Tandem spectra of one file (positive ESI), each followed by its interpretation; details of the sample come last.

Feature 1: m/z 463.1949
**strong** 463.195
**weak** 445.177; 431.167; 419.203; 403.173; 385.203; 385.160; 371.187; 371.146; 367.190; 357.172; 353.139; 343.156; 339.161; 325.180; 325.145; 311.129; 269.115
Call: Tentative composition C24H31O9+. A better scan would help confirm this. Retention 7.7 min.

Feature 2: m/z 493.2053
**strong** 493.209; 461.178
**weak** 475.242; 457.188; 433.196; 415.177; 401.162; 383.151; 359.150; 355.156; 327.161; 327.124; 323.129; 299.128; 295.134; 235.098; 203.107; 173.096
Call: Neutral losses: CH4O to 461.178. Retention 7.7 min.

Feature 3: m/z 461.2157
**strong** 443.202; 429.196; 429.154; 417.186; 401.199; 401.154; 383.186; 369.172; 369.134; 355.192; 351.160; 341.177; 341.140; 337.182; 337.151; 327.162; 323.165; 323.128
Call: The ion is C25H33O8+. A better scan would help confirm this. Retention 7.9 min.

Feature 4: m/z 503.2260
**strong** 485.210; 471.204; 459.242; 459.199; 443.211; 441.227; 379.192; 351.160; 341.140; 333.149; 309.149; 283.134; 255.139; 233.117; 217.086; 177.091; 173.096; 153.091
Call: Tentative composition C27H35O9+. A better scan would help confirm this. Retention 8.0 min.

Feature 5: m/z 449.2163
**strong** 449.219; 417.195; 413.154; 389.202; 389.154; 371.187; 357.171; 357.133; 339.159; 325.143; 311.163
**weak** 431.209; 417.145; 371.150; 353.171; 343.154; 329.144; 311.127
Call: The ion is C24H33O8+. A better scan would help confirm this. Retention 8.0 min.

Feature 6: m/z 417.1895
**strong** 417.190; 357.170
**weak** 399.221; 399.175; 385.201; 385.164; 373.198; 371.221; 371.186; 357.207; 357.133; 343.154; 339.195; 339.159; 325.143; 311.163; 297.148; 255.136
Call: Tentative composition C23H29O7+. May be an in-source fragment. Retention 8.1 min.
Peaks:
  m/z 417.190 precursor
  m/z 385.164 C22H25O6+
  m/z 373.198 C22H29O5+
  m/z 357.133 C20H21O6+
  m/z 325.143 C20H21O4+
  m/z 311.163 C20H23O3+
  m/z 297.148 C19H21O3+
  m/z 255.136 C17H19O2+

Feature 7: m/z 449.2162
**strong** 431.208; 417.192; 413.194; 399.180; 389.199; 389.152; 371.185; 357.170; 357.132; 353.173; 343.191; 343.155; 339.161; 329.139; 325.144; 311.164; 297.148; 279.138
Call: C24H33O8+; most likely C24H32O8 as [M+H]+. No structure assigned. Retention 8.3 min.

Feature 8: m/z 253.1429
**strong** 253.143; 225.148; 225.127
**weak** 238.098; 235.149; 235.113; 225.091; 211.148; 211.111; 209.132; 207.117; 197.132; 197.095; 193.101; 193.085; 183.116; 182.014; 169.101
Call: C14H21O4+; most likely C14H20O4 as [M+H]+. No structure assigned. Retention 8.5 min.

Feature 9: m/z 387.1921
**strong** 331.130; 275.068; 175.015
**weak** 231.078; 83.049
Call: Neutral losses: C4H8 to 331.130. Candidate ion formulas, none certain: C19H32O6P+ (score 0.51, explains 95%). If right, neutral C19H31O6P, [M+H]+. Under C19H32O6P+: fragments: 331.130 C15H24O6P+, 275.068 C11H16O6P+, 231.078 C10H16O4P+, 175.015 C6H8O4P+. Retention 8.5 min.

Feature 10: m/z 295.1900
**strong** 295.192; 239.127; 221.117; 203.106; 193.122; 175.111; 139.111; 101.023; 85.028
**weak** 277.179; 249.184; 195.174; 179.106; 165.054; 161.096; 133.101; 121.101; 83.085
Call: C17H27O4+; most likely C17H26O4 as [M+H]+. No structure assigned. Retention 8.6 min.
Peaks:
  m/z 295.192 precursor
  m/z 249.184 C16H25O2+
  m/z 239.127 C13H19O4+
  m/z 221.117 C13H17O3+
  m/z 195.174 C13H23O+
  m/z 193.122 C12H17O2+
  m/z 179.106 C11H15O2+
  m/z 175.111 C12H15O+
  m/z 165.054 C9H9O3+
  m/z 161.096 C11H13O+
  m/z 139.111 C9H15O+
  m/z 133.101 C10H13+
  m/z 121.101 C9H13+
  m/z 101.023 C4H5O3+
  m/z 85.028 C4H5O2+
  m/z 83.085 C6H11+

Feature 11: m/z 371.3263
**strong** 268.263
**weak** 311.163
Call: The ion is C21H43N2O3+. A better scan would help confirm this. Retention 8.6 min.
Peaks:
  m/z 268.263 C17H34NO+

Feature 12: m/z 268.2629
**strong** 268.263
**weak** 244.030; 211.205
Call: Tentative composition C17H34NO+. A better scan would help confirm this. Retention 8.6 min.

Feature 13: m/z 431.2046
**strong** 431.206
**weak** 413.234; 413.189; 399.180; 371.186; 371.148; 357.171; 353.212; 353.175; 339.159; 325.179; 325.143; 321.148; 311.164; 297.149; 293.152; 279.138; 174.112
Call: Tentative composition C24H31O7+. A better scan would help confirm this. Retention 8.7 min.

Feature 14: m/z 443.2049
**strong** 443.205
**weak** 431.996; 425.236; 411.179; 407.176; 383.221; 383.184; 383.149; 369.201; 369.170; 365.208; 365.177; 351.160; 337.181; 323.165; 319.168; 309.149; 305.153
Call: Tentative composition C25H31O7+. May be an in-source fragment. Retention 8.7 min.

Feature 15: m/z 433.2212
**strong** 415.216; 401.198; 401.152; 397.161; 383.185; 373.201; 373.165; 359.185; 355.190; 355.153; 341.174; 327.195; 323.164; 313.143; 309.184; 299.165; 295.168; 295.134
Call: Tentative composition C24H33O7+. A better scan would help confirm this. Retention 8.8 min.
Peaks:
  m/z 383.185 C23H27O5+
  m/z 355.190 C22H27O4+
  m/z 355.153 C21H23O5+
  m/z 341.174 C21H25O4+
  m/z 327.195 C21H27O3+
  m/z 313.143 C19H21O4+
  m/z 309.184 C21H25O2+
  m/z 295.168 C20H23O2+

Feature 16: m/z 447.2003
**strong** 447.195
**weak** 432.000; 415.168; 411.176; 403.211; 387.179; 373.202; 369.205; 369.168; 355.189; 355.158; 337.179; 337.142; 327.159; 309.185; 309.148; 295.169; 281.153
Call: Neutral losses: C2H4O2 to 387.179. Retention 8.8 min.

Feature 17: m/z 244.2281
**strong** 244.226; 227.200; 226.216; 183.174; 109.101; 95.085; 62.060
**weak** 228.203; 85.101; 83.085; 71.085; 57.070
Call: Neutral losses: NH3 to 227.200, H2O to 226.216. Low-mass fragments fit 85.101 C6H13+, 71.085 C5H11+, 62.060 C2H8NO+. Retention 8.8 min.

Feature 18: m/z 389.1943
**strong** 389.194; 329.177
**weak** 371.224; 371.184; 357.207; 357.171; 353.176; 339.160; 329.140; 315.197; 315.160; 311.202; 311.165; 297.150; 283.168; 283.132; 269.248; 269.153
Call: Reads as metal adduct ion. Retention 8.9 min.

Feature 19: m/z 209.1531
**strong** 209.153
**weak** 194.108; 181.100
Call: The ion is C13H21O2+. A better scan would help confirm this. Retention 9.0 min.

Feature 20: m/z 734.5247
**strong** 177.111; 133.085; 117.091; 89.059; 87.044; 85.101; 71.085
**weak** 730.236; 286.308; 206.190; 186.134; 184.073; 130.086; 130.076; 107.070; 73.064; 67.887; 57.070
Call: Tentatively CCCCCCCCCOCCOCCOCCOCCOCCOCCOCCOCCOCCOCCOCCOCCOCCO or a related isomer (C35H72O14, [M+NH4]+). Class: Organooxygen compounds. Retention 9.0 min.
Possible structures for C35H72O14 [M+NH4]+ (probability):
  CCCCCCCCCOCCOCCOCCOCCOCCOCCOCCOCCOCCOCCOCCOCCOCCO: 40%
  something else: 60%
Peaks:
  m/z 206.190 C14H24N+
  m/z 177.111 C8H17O4+
  m/z 133.085 C6H13O3+
  m/z 117.091 C6H13O2+
  m/z 107.070 C4H11O3+
  m/z 89.059 C4H9O2+
  m/z 87.044 C4H7O2+
  m/z 85.101 C6H13+
  m/z 73.064 C4H9O+
  m/z 71.085 C5H11+

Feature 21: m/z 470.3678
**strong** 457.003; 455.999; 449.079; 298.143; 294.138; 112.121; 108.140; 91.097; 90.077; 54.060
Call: The ion is C23H52NO8+. A better scan would help confirm this. Retention 9.1 min.

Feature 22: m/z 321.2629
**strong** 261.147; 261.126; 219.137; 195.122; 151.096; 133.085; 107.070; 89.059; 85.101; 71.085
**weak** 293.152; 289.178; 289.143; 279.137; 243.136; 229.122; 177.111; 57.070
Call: Tentatively 2-[2-[2-(2-nonoxyethoxy)ethoxy]ethoxy]ethanol, CCCCCCCCCOCCOCCOCCOCCO or a related isomer (C17H36O5, [M+H]+). Class: Organooxygen compounds. Retention 9.1 min.
Possible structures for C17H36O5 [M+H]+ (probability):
  2-[2-[2-(2-nonoxyethoxy)ethoxy]ethoxy]ethanol, CCCCCCCCCOCCOCCOCCOCCO: 36%
  something else: 64%
Peaks:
  m/z 195.122 C8H19O5+
  m/z 151.096 C6H15O4+
  m/z 107.070 C4H11O3+
  m/z 85.101 C6H13+
  m/z 71.085 C5H11+
  m/z 57.070 C4H9+

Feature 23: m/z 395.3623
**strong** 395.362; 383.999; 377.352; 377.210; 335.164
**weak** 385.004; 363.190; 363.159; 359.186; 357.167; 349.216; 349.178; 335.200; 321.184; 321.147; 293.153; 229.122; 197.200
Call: Tentative composition C24H47N2O2+. Retention 9.1 min.

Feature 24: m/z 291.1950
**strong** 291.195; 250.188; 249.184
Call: The ion is C18H27O3+. A better scan would help confirm this. Retention 9.2 min.
Peaks:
  m/z 291.195 precursor
  m/z 249.184 C16H25O2+

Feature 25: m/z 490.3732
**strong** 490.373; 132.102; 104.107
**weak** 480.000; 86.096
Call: Likely LDGCC 16:0, CCCCCCCCCCCCCCCC(=O)OCC(O)COC(OCC[N+](C)(C)C)C(=O)[O-] or a close isomer (C26H51NO7, [M+H]+). Retention 9.3 min.
Possible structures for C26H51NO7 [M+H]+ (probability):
  LDGCC 16:0, CCCCCCCCCCCCCCCC(=O)OCC(O)COC(OCC[N+](C)(C)C)C(=O)[O-]: 84%
  something else: 16%
Peaks:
  m/z 490.373 precursor
  m/z 132.102 C6H14NO2+
  m/z 104.107 C5H14NO+
  m/z 86.096 C5H12N+

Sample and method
Source given for the study: environmental samples
Mass spectrometer: Q Exactive
This injection: material: deep seawater dissolved organic matter; setting: California Current Ecosystem, deep water (>500 m)
Study: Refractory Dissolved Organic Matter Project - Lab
Tags: dissolved organic matter
Repository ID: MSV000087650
